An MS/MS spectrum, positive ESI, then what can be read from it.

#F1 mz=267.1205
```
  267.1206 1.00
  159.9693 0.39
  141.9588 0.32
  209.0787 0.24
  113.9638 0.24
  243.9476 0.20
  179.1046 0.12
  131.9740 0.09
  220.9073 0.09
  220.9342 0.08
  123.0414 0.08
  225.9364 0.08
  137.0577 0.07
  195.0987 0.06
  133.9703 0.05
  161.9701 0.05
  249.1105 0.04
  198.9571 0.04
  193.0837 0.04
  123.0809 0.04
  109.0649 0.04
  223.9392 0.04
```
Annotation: Best ion formula, uncertain: C12H20NaO5+. RT = 792 s

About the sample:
Organism listed for the study: Coral
Acquired on: Q Exactive
Study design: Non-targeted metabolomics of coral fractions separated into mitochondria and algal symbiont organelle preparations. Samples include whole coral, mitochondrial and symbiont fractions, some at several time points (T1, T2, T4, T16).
Title: Coral Organelles
Tags: Coral, non-targted metabolomics
